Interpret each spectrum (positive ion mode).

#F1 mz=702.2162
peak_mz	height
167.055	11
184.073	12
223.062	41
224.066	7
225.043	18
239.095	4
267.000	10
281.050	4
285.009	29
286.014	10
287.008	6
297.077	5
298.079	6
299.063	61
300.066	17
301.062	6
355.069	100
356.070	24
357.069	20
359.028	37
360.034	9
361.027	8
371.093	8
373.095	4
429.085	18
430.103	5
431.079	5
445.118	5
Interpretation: Likely siloxane background ion. Observed at 9.7 min.

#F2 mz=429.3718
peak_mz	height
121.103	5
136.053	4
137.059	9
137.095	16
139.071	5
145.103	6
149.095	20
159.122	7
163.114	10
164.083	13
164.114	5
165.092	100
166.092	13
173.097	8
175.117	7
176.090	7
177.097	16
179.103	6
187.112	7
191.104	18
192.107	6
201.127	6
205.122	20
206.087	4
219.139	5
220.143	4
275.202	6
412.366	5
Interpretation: Composition C29H49O2+; not identified further. Observed at 11.1 min.

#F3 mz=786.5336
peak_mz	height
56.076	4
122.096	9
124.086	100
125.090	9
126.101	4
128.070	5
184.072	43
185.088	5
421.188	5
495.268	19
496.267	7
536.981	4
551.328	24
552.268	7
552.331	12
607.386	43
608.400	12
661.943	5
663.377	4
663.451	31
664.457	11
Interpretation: By mass alone: 124.086 C6H10N3+, 122.096 C8H12N+. Observed at 11.8 min.

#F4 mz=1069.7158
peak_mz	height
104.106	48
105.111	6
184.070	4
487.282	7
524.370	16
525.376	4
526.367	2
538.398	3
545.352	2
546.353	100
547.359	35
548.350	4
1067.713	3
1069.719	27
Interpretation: Composition C52H108N2NaO14P2+; not identified further. Much of the strong signal is not assigned to this ion. Observed at 7.4 min.

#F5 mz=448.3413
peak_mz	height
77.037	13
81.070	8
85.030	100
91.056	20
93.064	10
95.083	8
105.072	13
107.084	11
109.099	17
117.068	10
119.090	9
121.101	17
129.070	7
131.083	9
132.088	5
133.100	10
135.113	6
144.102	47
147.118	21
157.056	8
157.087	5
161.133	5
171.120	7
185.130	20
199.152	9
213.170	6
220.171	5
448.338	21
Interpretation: Composition C27H46NO4+; not identified further. Observed at 7.2 min.

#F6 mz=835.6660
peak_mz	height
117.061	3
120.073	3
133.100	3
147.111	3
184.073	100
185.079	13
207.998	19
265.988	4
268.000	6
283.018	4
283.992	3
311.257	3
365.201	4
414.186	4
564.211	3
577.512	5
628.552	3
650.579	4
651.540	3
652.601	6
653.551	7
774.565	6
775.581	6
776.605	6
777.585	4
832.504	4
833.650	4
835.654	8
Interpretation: Likely the lipid SM 44:5;O2 (C49H91N2O6P, [M+H]+). Observed at 9.2 min.
Peak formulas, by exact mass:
- m/z 652.601 C44H78NO2+

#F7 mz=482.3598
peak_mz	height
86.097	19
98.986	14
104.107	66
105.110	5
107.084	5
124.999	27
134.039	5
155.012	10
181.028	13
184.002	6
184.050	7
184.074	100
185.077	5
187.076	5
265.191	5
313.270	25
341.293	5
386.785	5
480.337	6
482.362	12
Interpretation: Likely the lipid LPC O-16:0 (C24H52NO6P, [M+H]+). Observed at 6.9 min.

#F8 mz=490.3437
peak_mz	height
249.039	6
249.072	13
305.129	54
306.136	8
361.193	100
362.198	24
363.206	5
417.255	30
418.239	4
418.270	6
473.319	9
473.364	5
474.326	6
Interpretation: Ion formula probably C29H49NO3P+. Observed at 9.5 min.
Peak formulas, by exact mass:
- m/z 417.255 C25H38O3P+
- m/z 363.206 C21H32O3P+
- m/z 361.193 C21H30O3P+
- m/z 305.129 C17H22O3P+
Ranked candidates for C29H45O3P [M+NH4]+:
- CC(C)(C)c1ccc(OP(C)(=O)Oc2ccc(C(C)(C)C)cc2C(C)(C)C)c(C(C)(C)C)c1 0.24
- bis(2,4-ditert-butylphenyl) methyl phosphite, COP(Oc1ccc(C(C)(C)C)cc1C(C)(C)C)Oc1ccc(C(C)(C)C)cc1C(C)(C)C 0.07
- none of these 0.69

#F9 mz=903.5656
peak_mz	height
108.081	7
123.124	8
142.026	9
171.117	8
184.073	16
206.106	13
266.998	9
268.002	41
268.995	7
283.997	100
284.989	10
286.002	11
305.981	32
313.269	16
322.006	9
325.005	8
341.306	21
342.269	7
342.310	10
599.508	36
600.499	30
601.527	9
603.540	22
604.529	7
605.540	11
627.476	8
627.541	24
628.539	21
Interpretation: By mass alone: 171.117 C13H15+, 108.081 C7H10N+. Observed at 9.4 min.

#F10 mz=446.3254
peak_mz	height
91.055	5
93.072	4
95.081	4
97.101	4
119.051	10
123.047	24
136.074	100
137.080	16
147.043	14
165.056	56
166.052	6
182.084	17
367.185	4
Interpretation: Ion formula probably C27H44NO4+. The call may need more than this one scan. Observed at 7.9 min.

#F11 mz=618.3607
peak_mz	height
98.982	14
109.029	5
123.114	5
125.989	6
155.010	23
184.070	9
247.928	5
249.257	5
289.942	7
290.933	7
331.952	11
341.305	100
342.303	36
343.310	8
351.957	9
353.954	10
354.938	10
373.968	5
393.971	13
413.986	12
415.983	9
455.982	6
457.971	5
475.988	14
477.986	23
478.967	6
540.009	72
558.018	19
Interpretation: Likely the lipid LPI 18:0 (C27H53O12P, [M+NH4]+). Much of the strong signal is not assigned to this ion. Observed at 7.2 min.

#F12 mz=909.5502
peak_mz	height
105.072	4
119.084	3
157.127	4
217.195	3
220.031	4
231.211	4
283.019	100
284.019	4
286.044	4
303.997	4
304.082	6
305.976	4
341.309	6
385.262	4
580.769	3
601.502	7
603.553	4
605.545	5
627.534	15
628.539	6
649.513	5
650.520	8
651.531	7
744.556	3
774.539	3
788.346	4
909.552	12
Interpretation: A weak lead: PI 38:4, C47H83O13P, [M+Na]+. Observed at 13.2 min.
Peak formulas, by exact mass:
- m/z 909.552 C47H83NaO13P+ precursor
- m/z 627.534 C41H71O4+
- m/z 605.545 C37H74NaO4+
- m/z 603.553 C36H75O6+
- m/z 601.502 C35H69O7+
- m/z 283.019 C6H13NaO9P+

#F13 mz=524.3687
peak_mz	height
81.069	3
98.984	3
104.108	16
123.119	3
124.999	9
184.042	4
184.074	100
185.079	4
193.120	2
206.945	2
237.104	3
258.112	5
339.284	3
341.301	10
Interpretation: Ion formula probably C26H55NO7P+. A better scan would help confirm this. Observed at 7.8 min.
Peak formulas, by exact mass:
- m/z 124.999 C2H6O4P+

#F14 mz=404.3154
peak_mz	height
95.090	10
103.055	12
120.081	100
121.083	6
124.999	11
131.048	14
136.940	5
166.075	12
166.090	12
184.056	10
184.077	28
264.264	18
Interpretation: By mass alone: 120.081 C8H10N+. Commonly read as 120.081 (phenylalanine immonium), though other structures fit. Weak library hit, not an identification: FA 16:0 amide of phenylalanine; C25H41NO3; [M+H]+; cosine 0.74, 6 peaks. Observed at 8.6 min.

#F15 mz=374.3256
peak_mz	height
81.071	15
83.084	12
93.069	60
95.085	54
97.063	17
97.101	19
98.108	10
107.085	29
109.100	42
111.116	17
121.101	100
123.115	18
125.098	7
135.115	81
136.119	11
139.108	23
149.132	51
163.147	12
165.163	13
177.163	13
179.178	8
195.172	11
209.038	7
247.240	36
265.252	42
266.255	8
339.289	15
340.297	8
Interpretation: Likely the lipid MG 18:1 (C21H40O4, [M+NH4]+). Observed at 8.3 min.
Peak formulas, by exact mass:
- m/z 339.289 C21H39O3+
- m/z 265.252 C18H33O+
- m/z 247.240 C18H31+
- m/z 177.163 C13H21+
- m/z 165.163 C12H21+
- m/z 163.147 C12H19+
- m/z 149.132 C11H17+
- m/z 121.101 C9H13+
- m/z 111.116 C8H15+
- m/z 109.100 C8H13+
- m/z 107.085 C8H11+
- m/z 97.101 C7H13+
- m/z 95.085 C7H11+
- m/z 93.069 C7H9+
- m/z 81.071 C6H9+

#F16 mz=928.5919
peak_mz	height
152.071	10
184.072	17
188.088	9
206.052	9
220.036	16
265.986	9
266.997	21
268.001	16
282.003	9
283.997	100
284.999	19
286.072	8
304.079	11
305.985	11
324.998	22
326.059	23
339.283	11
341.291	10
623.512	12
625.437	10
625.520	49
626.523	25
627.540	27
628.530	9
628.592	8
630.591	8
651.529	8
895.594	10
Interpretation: Ion formula probably C49H87NO13P+. Observed at 9.4 min.
Peak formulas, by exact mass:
- m/z 651.529 C36H76O7P+
- m/z 630.591 C38H81NO3P+
- m/z 628.530 C40H70NO4+
- m/z 626.523 C37H73NO4P+
- m/z 623.512 C38H72O4P+
- m/z 305.985 C5H9NO12P+
- m/z 220.036 C7H11NO5P+
- m/z 152.071 C8H10NO2+

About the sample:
Species: Mus musculus
Instrument: maXis
Sample: treatment: antibiotics and bile acid gavage; material: liver
Dataset: Antibiotic Mice Liver data
Keywords: Antibiotics, Gavage, Bile acids
MassIVE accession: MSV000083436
